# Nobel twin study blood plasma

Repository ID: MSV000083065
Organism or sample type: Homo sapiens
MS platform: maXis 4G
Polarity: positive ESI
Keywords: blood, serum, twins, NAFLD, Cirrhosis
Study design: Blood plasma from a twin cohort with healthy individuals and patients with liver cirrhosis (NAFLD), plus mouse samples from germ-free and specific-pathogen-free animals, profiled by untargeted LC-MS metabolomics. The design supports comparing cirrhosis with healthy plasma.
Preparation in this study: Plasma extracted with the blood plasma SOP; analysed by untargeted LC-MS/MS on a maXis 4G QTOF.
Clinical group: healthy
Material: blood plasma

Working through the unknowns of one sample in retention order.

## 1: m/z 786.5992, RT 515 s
104.1048	2
125.0010	3
146.9827	2
155.0027	2
157.0575	2
166.0599	2
184.0731	100	C5H15NO4P+
185.0763	9
197.0095	1
281.1068	2
307.1193	2
364.2677	2
407.2403	2
409.2951	2
410.2282	2
456.2812	2
478.3191	2
482.3198	2
546.3818	2
574.7642	2
641.7375	1
664.5248	3
750.9673	3
782.5598	2
783.2661	1
783.6518	2
784.5881	13
786.5927	13	precursor
Interpretation: Composition C44H85NO8P+; not identified further. Likely class: Glycerophospholipids. A better scan would help confirm this.

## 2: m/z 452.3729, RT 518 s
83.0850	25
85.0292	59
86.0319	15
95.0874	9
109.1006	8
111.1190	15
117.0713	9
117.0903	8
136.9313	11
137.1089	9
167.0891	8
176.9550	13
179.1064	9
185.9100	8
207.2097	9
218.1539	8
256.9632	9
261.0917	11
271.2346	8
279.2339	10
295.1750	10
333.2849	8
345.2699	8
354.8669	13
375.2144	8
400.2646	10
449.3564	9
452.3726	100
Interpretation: Composition C27H50NO4+; not identified further. A better scan would help confirm this.

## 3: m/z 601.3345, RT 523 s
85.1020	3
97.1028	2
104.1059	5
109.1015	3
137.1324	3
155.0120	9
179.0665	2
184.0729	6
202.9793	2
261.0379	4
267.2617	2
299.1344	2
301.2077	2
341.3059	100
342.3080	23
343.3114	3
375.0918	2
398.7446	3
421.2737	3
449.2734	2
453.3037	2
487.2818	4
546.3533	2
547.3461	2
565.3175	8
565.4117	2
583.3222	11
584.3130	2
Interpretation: Composition C27H54O12P+; not identified further.

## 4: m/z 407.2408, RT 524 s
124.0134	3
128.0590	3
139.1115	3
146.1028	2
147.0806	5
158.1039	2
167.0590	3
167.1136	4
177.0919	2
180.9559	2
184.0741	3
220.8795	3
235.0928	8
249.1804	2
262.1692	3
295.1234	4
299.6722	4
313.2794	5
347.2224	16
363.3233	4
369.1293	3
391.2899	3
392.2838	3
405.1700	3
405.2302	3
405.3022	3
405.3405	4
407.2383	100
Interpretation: Ion formula probably C21H36NaO6+.

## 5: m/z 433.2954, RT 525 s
90.0408	5
129.0657	6
131.0879	9
133.1063	11
136.9293	5
161.1084	8
173.1321	100	C13H17+
174.1347	8
184.0716	16
185.0730	6
185.1308	20
190.1409	5
198.0119	5
215.0248	7
231.2148	5
241.1463	6
241.1879	12
242.2080	8
255.2109	40	C19H27+ loss of C7H14O5
256.2157	8
274.1662	7
283.9590	7
291.1628	5
292.1714	6
300.6833	5
327.2310	24	C22H31O2+ loss of C4H10O3
367.2051	6
433.2971	6	precursor
Interpretation: Tentatively CC(C)c1ccc2c(c1)CCC1C(C)(C(=O)OCCOCCOCCO)CCCC21C (C26H40O5, [M+H]+). Likely class: Prenol lipids. A better scan would help confirm this.
Ranked candidates for C26H40O5 [M+H]+: 57% CC(C)c1ccc2c(c1)CCC1C(C)(C(=O)OCCOCCOCCO)CCCC21C; 43% something else

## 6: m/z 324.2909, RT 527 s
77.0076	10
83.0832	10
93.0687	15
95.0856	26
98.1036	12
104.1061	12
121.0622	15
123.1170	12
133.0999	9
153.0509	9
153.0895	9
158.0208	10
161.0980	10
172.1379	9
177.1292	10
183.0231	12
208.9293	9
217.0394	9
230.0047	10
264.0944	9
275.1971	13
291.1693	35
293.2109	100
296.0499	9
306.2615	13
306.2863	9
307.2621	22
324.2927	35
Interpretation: Ion formula probably C20H38NO2+. A better scan would help confirm this. Much of the strong signal is not assigned to this ion.

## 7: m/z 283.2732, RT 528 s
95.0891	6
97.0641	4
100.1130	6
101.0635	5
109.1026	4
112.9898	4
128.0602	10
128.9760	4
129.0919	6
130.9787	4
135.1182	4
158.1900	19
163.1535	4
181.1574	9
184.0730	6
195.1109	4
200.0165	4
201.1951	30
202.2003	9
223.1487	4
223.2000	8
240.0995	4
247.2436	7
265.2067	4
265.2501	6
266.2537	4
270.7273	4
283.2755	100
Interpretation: Small ions: 158.1900 C10H24N+. No confident formula. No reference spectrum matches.

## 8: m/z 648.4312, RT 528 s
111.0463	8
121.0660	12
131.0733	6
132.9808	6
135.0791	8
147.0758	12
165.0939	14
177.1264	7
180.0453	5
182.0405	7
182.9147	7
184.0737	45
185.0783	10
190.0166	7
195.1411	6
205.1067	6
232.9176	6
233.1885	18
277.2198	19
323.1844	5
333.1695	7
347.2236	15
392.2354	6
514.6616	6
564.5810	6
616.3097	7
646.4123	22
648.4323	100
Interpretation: Small ions: 147.0758 C5H11N2O3+. No confident formula. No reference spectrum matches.

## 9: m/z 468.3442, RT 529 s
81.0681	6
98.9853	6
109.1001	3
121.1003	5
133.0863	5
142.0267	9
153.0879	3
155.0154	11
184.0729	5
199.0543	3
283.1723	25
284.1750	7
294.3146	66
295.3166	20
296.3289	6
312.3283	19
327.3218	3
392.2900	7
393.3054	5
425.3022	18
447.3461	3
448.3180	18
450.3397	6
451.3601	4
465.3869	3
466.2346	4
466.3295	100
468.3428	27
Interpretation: Composition C23H51NO6P+; not identified further.

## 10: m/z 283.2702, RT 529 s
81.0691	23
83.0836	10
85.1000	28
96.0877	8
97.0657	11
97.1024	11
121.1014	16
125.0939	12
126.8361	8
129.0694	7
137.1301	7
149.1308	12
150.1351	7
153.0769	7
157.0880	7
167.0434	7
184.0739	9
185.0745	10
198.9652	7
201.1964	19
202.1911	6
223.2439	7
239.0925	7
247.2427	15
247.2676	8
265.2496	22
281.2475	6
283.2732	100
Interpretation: No confident formula. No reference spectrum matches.

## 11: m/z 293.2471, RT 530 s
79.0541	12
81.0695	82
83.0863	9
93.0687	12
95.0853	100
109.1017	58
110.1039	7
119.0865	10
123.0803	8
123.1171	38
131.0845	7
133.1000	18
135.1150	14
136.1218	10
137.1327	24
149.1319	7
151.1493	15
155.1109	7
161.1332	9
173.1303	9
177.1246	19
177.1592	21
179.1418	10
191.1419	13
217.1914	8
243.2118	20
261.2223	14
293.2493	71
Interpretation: Small ions: 149.1319 C11H17+, 137.1327 C10H17+, 123.1171 C9H15+, 123.0803 C8H11O+, 95.0853 C7H11+, 81.0695 C6H9+, 79.0541 C6H7+. No confident formula. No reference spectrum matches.

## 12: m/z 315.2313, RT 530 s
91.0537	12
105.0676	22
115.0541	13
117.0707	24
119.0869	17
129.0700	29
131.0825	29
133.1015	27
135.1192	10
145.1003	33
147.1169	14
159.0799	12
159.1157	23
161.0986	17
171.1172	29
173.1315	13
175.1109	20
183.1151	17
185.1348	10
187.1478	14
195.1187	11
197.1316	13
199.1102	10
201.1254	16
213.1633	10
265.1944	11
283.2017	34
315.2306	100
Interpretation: Composition C21H31O2+; not identified further. A better scan would help confirm this.

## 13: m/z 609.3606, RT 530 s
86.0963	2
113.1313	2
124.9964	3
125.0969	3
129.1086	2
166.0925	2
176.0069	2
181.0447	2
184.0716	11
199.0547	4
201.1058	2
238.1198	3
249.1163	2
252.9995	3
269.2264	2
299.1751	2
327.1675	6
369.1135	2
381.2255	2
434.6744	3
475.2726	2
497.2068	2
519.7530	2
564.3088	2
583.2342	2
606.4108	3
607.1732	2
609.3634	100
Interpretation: Small ions: 86.0963 C5H12N+. No confident formula. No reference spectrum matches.

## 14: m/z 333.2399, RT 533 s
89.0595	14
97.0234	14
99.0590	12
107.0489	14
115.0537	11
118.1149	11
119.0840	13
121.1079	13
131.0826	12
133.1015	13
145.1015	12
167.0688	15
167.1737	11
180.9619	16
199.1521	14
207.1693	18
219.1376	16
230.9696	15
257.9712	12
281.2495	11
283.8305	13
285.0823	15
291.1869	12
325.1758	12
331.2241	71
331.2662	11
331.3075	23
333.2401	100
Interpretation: Ion formula probably C19H34NaO3+.

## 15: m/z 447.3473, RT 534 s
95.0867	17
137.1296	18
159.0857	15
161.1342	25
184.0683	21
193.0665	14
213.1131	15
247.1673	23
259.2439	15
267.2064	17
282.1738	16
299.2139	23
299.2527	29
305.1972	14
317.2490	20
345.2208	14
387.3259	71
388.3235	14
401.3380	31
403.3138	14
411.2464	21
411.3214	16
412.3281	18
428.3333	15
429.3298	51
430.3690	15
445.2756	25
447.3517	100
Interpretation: Losses from the precursor: C2H4O2 to 387.3259. No confident formula. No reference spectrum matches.

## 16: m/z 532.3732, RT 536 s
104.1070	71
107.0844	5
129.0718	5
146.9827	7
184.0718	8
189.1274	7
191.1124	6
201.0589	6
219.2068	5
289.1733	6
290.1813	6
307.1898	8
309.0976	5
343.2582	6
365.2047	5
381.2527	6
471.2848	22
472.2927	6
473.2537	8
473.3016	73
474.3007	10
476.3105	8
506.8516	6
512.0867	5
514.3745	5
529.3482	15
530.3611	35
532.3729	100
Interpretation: Composition C26H56NNaO6P+; not identified further.

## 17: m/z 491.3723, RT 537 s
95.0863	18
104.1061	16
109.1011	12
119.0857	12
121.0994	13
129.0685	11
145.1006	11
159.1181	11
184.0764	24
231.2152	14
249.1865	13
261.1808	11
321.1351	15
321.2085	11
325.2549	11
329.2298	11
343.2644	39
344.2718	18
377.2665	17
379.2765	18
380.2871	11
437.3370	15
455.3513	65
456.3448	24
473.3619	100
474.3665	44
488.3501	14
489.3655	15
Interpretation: Ion formula probably C30H51O5+.

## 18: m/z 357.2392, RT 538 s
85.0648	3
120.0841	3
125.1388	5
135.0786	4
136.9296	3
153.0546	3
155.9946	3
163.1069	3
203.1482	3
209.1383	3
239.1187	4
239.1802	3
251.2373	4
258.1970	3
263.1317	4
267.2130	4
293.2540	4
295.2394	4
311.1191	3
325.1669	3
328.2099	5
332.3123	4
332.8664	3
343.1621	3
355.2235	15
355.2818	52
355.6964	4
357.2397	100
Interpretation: Composition C21H32F3O+; not identified further. A better scan would help confirm this.

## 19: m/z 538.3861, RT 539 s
86.0957	6	C5H12N+
104.0392	2
104.1088	12
105.1097	2
109.0623	3
124.9987	7	C2H6O4P+
152.0787	2
166.0588	2
184.0727	100	C5H15NO4P+
185.0774	7
187.0035	2
193.0871	2
202.1486	2
220.9558	2
223.1370	3
234.0486	2
253.1335	3
271.1366	2
283.9485	2
334.2074	2
361.2624	3
407.1751	3
445.2573	3
461.3291	2
507.0018	2
507.3433	2
536.8445	2
538.3862	69	precursor
Interpretation: A weak lead: LPC 19:0, C27H56NO7P, [M+H]+. A better scan would help confirm this.
